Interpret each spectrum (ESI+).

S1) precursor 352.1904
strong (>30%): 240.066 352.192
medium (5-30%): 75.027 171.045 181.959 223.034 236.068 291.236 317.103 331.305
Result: Tentative composition C22H26NO3+. RT 7.9 min.

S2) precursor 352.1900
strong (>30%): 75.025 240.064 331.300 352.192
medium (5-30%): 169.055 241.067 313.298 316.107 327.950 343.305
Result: Tentative composition C22H26NO3+. A better scan would help confirm this. RT 8.6 min.

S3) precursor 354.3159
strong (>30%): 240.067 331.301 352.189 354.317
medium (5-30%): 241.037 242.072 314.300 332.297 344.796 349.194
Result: Formula: undetermined. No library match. RT 8.6 min.

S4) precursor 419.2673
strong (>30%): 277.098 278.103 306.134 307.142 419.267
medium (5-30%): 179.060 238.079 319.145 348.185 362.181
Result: Tentative formulas, best first: C27H35N2O2+ 0.10. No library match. RT 9.2 min.

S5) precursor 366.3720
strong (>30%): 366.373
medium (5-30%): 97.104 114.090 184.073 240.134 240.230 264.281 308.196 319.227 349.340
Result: Formula: undetermined. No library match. RT 10.5 min.

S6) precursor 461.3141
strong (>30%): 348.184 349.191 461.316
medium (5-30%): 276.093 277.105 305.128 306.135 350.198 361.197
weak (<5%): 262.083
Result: Tentative formulas, best first: C30H41N2O2+ 0.10. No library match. RT 10.6 min.

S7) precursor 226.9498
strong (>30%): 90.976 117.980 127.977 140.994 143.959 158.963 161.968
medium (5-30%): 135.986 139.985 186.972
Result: Reads as inorganic or metal-containing ion. Estimated probability 0.80. RT 12.6 min.

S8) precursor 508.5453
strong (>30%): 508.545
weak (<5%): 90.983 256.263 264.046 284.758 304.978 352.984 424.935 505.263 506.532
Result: Tentative composition C34H70NO+. RT 13.6 min.

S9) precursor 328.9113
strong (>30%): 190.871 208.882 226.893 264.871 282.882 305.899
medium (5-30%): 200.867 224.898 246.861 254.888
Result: Reads as inorganic or metal-containing ion. Estimated probability 0.80. RT 15.0 min.

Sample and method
Sample origin: Mus musculus
Mass spectrometer: maXis
Study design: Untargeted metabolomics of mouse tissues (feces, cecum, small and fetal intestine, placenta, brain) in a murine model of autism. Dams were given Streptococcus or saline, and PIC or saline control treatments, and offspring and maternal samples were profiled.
Data set: CalTech murine model autism study
Keywords: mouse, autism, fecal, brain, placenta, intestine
